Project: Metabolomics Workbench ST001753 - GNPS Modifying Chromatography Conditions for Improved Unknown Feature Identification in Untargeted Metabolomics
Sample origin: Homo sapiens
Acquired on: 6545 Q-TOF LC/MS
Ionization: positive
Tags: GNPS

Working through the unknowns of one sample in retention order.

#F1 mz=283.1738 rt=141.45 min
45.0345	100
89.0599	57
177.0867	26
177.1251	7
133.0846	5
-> Ion formula probably C12H27O7+. This ion alone may not settle the call.

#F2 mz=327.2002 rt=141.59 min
89.0602	100 "C4H9O2+"
45.0333	69 "C2H5O+"
133.0841	38
45.0447	26
98.9832	24
121.0962	18
309.2518	14
176.1504	12
281.2610	11
283.2560	8
-> Likely heptaethylene glycol, OCCOCCOCCOCCOCCOCCOCCO or a close isomer (C14H30O8, [M+H]+). (p = 0.82).
Candidates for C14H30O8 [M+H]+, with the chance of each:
heptaethylene glycol, OCCOCCOCCOCCOCCOCCOCCO 0.46
none of these 0.54

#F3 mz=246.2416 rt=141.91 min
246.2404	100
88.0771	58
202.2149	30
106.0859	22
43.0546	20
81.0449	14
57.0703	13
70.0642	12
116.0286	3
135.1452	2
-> By mass alone: 106.0859 C4H12NO2+, 57.0703 C4H9+, 43.0546 C3H7+. No formula scored well. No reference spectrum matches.

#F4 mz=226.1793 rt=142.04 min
81.0714	100
95.0847	87 "C7H11+"
43.0539	73 "C3H7+"
123.0804	43 "C8H11O+"
69.0685	42
97.0595	40
57.0692	38 "C4H9+"
163.1444	35
137.1299	34
109.1001	33 "C8H13+"
-> Composition C13H24NO2+; not identified further. (p = 0.99)

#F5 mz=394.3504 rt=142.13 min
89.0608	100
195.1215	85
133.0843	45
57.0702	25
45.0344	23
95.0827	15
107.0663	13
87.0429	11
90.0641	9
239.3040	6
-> By mass alone: 87.0429 C4H7O2+, 57.0702 C4H9+. No formula scored well. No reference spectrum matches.

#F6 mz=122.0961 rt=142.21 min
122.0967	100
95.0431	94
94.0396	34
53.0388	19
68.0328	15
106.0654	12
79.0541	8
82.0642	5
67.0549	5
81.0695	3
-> C8H12N+; most likely C8H11N as [M+H]+. No structure assigned.

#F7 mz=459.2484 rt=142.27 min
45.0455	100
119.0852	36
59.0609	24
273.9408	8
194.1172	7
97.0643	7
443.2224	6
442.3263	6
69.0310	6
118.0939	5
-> Formula candidates: C26H36KN4O+ 0.54. If right, neutral C26H36N4O, [M+K]+. Assuming C26H36KN4O+: assigned ions: 443.2224 C25H32KN4O+, 119.0852 C9H11+, 97.0643 C6H9O+, 59.0609 C2H7N2+. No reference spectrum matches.

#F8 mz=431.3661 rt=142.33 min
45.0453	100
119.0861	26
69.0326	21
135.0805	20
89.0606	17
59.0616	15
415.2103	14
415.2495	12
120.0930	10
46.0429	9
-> By mass alone: 135.0805 C9H11O+, 119.0861 C9H11+. No formula scored well. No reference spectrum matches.

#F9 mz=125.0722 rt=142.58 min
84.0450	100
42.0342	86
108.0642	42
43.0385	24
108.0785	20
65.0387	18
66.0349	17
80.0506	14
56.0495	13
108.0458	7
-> Mass differences fit CH3NO to 80.0506. By mass alone: 84.0450 C4H6NO+, 65.0387 C5H5+, 56.0495 C3H6N+, 42.0342 C2H4N+. Often a marker: 84.0450 (glutamate or glutamine fragment); isomers are possible. No formula scored well. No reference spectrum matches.

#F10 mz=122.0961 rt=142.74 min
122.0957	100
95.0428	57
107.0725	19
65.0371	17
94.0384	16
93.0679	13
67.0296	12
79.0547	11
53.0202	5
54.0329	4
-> C8H12N+; most likely C8H11N as [M+H]+. No structure assigned.

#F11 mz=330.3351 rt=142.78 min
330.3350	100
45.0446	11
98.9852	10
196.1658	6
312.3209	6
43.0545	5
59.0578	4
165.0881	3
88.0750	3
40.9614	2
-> Ion formula probably C20H44NO2+.

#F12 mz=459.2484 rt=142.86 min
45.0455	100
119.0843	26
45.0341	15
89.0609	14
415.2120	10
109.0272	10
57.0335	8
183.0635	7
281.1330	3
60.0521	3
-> By mass alone: 57.0335 C3H5O+, 45.0341 C2H5O+. Formula candidates: C25H35N2O6+ 0.17. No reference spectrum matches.

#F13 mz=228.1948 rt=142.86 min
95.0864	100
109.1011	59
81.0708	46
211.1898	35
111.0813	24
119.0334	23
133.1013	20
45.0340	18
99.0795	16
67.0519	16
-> Composition C13H26NO2+; not identified further. A better scan would help confirm this.

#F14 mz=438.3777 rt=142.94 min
89.0591	100
239.1485	54 "C10H23O6+"
133.0882	40
45.0345	40
57.0704	24 "C4H9+"
403.3391	20 "C23H47O5+ (loss of H2O + NH3)"
59.0600	19
177.1111	13
227.2045	12
123.0772	12
-> Ion formula probably C23H52NO6+. Class: Organooxygen compounds. (p = 0.86)

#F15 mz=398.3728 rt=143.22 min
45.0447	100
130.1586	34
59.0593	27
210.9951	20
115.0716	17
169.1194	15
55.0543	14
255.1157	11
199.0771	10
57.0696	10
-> By mass alone: 130.1586 C8H20N+, 59.0593 C2H7N2+, 57.0696 C4H9+, 55.0543 C4H7+. Formula candidates: C23H48N3O2+ 0.24. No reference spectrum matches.

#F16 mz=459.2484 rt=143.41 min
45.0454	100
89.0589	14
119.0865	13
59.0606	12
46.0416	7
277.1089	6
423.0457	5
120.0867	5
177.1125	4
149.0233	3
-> By mass alone: 89.0589 C4H9O2+, 59.0606 C2H7N2+. No formula scored well. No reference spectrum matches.

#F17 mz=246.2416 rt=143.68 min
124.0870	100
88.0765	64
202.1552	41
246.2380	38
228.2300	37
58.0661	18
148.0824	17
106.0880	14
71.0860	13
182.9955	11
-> Composition C14H32NO2+; not identified further.

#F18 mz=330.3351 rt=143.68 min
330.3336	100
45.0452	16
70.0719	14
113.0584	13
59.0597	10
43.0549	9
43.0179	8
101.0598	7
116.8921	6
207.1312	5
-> By mass alone: 101.0598 C5H9O2+, 59.0597 C2H7N2+, 43.0549 C3H7+, 43.0179 C2H3O+. No formula scored well. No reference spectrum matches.

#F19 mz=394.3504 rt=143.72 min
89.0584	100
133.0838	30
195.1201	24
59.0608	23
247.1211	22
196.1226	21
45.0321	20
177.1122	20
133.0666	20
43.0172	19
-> Ion formula probably C21H48NO5+. The call may need more than this one scan.

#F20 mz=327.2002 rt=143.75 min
89.0587	100 "C4H9O2+"
45.0340	63 "C2H5O+"
45.0442	42
98.9826	27
109.0655	19 "C7H9O+"
43.0182	12 "C2H3O+"
165.1636	11 "C12H21+"
111.0442	10 "C6H7O2+"
237.1125	8
309.2884	8
-> Likely heptaethylene glycol, OCCOCCOCCOCCOCCOCCOCCO or a close isomer (C14H30O8, [M+H]+). (p = 0.81).
Candidates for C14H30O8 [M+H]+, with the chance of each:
heptaethylene glycol, OCCOCCOCCOCCOCCOCCOCCO 0.45
none of these 0.55

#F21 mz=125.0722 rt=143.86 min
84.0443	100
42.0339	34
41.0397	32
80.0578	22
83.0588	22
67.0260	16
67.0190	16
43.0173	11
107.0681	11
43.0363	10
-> By mass alone: 84.0443 C4H6NO+, 43.0173 C2H3O+, 42.0339 C2H4N+. Often a marker: 84.0443 (glutamate or glutamine fragment); isomers are possible. No formula scored well. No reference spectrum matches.

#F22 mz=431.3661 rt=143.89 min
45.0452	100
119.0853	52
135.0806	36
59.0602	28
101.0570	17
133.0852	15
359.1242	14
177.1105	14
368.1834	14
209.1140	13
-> By mass alone: 135.0806 C9H11O+, 119.0853 C9H11+, 59.0602 C2H7N2+. No formula scored well. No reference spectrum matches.

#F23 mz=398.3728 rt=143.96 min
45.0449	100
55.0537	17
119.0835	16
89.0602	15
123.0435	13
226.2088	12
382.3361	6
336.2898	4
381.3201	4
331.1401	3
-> By mass alone: 89.0602 C4H9O2+, 55.0537 C4H7+. Often a marker: 89.0602 (polyethylene glycol unit); isomers are possible. Formula candidates: C23H48N3O2+ 0.48. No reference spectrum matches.

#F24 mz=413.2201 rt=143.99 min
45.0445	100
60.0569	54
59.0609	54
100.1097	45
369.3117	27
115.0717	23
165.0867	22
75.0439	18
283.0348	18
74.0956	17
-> By mass alone: 75.0439 C3H7O2+, 74.0956 C4H12N+, 59.0609 C2H7N2+. No formula scored well. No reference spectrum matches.

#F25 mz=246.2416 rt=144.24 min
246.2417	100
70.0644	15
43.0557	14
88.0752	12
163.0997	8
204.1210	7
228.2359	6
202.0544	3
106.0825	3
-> Composition C14H32NO2+; not identified further.

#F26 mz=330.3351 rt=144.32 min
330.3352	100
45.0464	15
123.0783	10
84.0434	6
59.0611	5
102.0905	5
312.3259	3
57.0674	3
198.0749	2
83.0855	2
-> Ion formula probably C20H44NO2+.

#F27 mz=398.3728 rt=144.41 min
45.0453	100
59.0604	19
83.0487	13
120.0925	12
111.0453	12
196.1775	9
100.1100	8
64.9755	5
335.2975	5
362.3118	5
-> By mass alone: 59.0604 C2H7N2+. Formula candidates: C23H48N3O2+ 0.23. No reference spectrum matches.

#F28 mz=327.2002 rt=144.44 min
89.0593	100 "C4H9O2+"
133.0854	38 "C6H13O3+"
45.0342	33 "C2H5O+"
284.1435	21
190.1310	17
239.1418	15
95.0851	12 "C7H11+"
72.0801	9
134.0881	9
97.1027	8
-> Likely heptaethylene glycol, OCCOCCOCCOCCOCCOCCOCCO (C14H30O8, [M+H]+). Class: Organooxygen compounds. (p = 0.84).
Candidates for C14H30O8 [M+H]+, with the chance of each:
heptaethylene glycol, OCCOCCOCCOCCOCCOCCOCCO 0.84
none of these 0.16

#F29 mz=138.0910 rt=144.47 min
138.0914	100 "C8H12NO+ precursor"
121.0883	45 "C8H11N+•"
95.0732	16
93.0694	7 "C7H9+ (loss of CH3NO)"
106.0647	6 "C7H8N+ (loss of CH4O)"
122.0606	6 "C7H8NO+ (loss of CH4)"
108.0789	4
80.0618	3
94.0646	2 "C6H8N+ (loss of C2H4O)"
110.0584	2
-> C8H12NO+; most likely C8H11NO as [M+H]+. No structure assigned. (p = 0.71).
Candidates, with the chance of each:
2,4,6-Trimethylpyridine 1-oxide, Cc1cc(C)[n+]([O-])c(C)c1 as [M+H]+ 0.25
1-hydroxy-2,4,5-trimethylpyridin-1-ium, Cc1cc(C)[n+](O)cc1C as [M]+ 0.13
1-hydroxy-2,3,6-trimethylpyridin-1-ium, Cc1ccc(C)[n+](O)c1C as [M]+ 0.09
1-hydroxy-2,3,4-trimethylpyridin-1-ium, Cc1cc[n+](O)c(C)c1C as [M]+ 0.07
2,3,5-trimethyl-1-oxidopyridin-1-ium, Cc1cc(C)c(C)[n+]([O-])c1 as [M+H]+ 0.04
none of these 0.42

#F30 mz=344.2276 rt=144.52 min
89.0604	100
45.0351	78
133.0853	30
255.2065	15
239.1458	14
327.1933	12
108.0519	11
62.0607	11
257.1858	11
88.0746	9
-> Ion formula probably C14H34NO8+. The call may need more than this one scan.
